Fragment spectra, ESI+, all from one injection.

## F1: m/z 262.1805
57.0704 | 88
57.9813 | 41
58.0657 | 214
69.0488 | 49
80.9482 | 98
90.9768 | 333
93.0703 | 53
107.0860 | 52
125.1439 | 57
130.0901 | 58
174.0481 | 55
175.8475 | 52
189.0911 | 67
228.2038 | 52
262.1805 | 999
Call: Tentative composition C16H24NO2+. A better scan would help confirm this. RT = 389 s

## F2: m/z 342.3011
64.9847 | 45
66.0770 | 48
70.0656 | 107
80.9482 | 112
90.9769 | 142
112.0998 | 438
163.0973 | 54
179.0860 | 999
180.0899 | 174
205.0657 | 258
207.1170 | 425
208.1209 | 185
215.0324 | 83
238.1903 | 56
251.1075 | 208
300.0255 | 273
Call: Tentative composition C20H40NO3+. A better scan would help confirm this. Some main peaks are unassigned, so the spectrum may be mixed. RT = 388 s

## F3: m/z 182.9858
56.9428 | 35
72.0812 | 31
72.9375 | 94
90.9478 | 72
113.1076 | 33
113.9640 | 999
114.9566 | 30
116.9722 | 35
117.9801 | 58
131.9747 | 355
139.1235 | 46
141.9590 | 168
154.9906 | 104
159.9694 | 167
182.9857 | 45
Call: Likely inorganic or metal-containing ion. (p = 0.80). RT = 395 s

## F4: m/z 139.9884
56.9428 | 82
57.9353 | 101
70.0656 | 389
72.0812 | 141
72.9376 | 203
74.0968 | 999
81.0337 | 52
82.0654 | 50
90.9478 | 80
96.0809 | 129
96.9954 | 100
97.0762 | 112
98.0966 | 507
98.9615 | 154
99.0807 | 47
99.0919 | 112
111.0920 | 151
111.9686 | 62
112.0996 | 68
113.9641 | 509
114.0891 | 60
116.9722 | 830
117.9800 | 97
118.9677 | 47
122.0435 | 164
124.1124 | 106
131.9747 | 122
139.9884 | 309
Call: Likely inorganic or metal-containing ion. A better scan would help confirm this. (p = 0.78). RT = 394 s

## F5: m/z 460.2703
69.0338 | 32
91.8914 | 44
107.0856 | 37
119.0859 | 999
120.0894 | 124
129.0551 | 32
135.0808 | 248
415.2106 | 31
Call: Tentative formulas, best first: C26H38NO6+, score 0.63. Under C26H38NO6+: main product ions: 135.0808 C9H11O+, 119.0859 C9H11+. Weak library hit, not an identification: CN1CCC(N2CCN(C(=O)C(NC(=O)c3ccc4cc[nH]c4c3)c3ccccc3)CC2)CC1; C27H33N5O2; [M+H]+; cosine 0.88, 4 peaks. RT = 397 s

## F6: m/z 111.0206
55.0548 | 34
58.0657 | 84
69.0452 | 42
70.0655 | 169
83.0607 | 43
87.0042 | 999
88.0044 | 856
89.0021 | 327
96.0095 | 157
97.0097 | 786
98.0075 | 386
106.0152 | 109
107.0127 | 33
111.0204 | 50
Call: No confident match or formula. RT = 397 s

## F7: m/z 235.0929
56.0500 | 271 C3H6N+
57.0706 | 62 C4H9+
86.0603 | 38
90.9770 | 36
98.9192 | 32
102.0552 | 999 C4H8NO2+ (*CCNCC(=O)O)
103.0587 | 40
132.0660 | 267 C5H10NO3+
160.0607 | 355 C6H10NO4+ (*CCN(CC(=O)O)CC(=O)O)
172.9784 | 36
189.0875 | 201 C7H13N2O4+ (CH2O2 lost)
217.0825 | 153 C8H13N2O5+ (H2O lost)
235.0930 | 379 C8H15N2O6+ precursor
Call: Likely Ethylenediaminetriacetic acid, O=C(O)CNCCN(CC(=O)O)CC(=O)O (C8H14N2O6, [M+H]+). Likely class: Carboxylic acids and derivatives. (p = 0.70). RT = 389 s.
Chance of each structure for C8H14N2O6 [M+H]+: Ethylenediaminetriacetic acid, O=C(O)CNCCN(CC(=O)O)CC(=O)O: 70%; something else: 30%

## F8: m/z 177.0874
56.0500 | 308 C3H6N+
58.0658 | 145 C3H8N+
64.9780 | 40
77.0739 | 31
88.0219 | 102
91.0545 | 89
101.9322 | 32
102.0551 | 999 C4H8NO2+ (C2H5NO2 lost)
103.0587 | 40
104.1202 | 35
119.0495 | 273
126.0015 | 31
131.0822 | 87 C5H11N2O2+ (CH2O2 lost)
136.9963 | 34
144.0841 | 34
147.0464 | 35
149.0239 | 61
159.0767 | 52 C6H11N2O3+ (H2O lost)
177.0877 | 87 C6H13N2O4+ precursor
Call: Likely formula C6H12N2O4 ([M+H]+, ion C6H13N2O4+). This spectrum alone may not be enough to confirm it. (p = 0.70). RT = 394 s.
Chance of each structure for C6H12N2O4 [M+H]+: Ethylenediaminediacetic acid, O=C(O)CNCCNCC(=O)O: 51%; 2-[2-aminoethyl(carboxymethyl)amino]acetic acid, NCCN(CC(=O)O)CC(=O)O: 8%; something else: 41%

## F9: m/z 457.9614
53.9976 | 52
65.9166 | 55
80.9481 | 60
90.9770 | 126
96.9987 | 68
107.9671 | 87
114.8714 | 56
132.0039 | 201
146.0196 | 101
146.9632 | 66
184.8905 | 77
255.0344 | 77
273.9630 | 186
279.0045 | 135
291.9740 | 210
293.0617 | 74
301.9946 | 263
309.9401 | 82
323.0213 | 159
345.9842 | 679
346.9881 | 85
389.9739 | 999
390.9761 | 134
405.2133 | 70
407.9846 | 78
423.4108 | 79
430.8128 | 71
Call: Likely inorganic or metal-containing ion. (p = 0.80). RT = 390 s

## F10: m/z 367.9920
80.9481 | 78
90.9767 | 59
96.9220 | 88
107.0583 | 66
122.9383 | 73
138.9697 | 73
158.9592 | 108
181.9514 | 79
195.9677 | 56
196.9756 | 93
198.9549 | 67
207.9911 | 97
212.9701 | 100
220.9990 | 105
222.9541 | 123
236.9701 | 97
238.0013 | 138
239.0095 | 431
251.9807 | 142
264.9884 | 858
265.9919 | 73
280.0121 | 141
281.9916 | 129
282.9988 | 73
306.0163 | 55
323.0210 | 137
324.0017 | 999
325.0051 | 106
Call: Likely metal adduct ion. (p = 0.78). RT = 396 s

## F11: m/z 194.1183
58.0657 | 155 C3H8N+
60.0449 | 31 C2H6NO+
89.0599 | 150
91.8913 | 32
93.0701 | 65 C7H9+
95.0857 | 23 C7H11+ (C4H5NO2 lost)
107.0492 | 28 C7H7O+ (C4H9NO lost)
107.0858 | 74 C8H11+ (C3H5NO2 lost)
109.1016 | 27 C8H13+ (C3H3NO2 lost)
113.9641 | 54
119.9514 | 29
125.9645 | 30
126.9725 | 41
130.0173 | 53
131.9516 | 34
133.0865 | 54
135.0445 | 523 C8H7O2+ (C3H9N lost)
135.1173 | 415 C10H15+ (CHNO2 lost)
136.0481 | 60
136.1206 | 44
137.0967 | 29 C9H13O+ (C2H3NO lost)
144.9829 | 27
149.9620 | 87
152.1436 | 41
172.9777 | 85
176.0214 | 20
190.9885 | 20
194.1183 | 999 C11H16NO2+ precursor
Call: Tentative composition C11H16NO2+. (p = 0.80). RT = 388 s.
Chance of each structure: (3-carboxyphenyl)methyl-trimethylazanium, C[N+](C)(C)Cc1cccc(C(=O)O)c1 as [M]+: 30%; (4-carboxyphenyl)methyl-trimethylazanium, C[N+](C)(C)Cc1ccc(C(=O)O)cc1 as [M]+: 17%; 1,3-Benzodioxolylbutanamine, CCC(N)Cc1ccc2c(c1)OCO2 as [M+H]+: 7%; something else: 46%

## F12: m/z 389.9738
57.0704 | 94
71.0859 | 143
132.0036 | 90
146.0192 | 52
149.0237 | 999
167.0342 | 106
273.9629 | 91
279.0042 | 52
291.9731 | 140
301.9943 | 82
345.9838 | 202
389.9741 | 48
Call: Mass differences fit CO2 to 345.9838. Fragments with one fitting formula: 71.0859 C5H11+, 57.0704 C4H9+. RT = 393 s

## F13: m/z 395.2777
53.9571 | 19
57.0139 | 19
64.0436 | 18
73.9627 | 19
80.9481 | 26
89.0597 | 42
90.9765 | 28
119.0859 | 148 C9H11+
127.1118 | 21 C8H15O+
197.7923 | 22
200.8147 | 21
224.1058 | 22
395.2774 | 999 C21H40NaO5+ precursor
Call: Tentative composition C21H40NaO5+. Another ion of the same compound would help confirm this. (p = 0.78). RT = 397 s

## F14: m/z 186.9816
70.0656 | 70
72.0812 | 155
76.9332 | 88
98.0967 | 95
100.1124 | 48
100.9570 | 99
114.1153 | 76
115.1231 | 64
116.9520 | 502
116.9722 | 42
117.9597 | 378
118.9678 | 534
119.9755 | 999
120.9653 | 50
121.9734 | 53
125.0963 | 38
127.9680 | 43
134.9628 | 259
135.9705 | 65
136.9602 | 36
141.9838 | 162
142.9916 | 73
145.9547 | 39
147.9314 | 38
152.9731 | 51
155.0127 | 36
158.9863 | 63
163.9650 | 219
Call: Likely inorganic or metal-containing ion. (p = 0.80). RT = 392 s

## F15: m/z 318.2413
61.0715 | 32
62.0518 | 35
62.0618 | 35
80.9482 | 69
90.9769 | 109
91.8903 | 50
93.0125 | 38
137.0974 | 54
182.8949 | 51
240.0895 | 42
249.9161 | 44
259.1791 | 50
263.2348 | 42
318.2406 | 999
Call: Ion formula C18H33NNaO2+; adduct and structure open. Another ion of the same compound would help confirm this. RT = 387 s

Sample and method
Sample origin: Rattus norvegicus
MS platform: Q Exactive
Sex: male
Project: Nicotine Feeding Response Metabolomics
Repository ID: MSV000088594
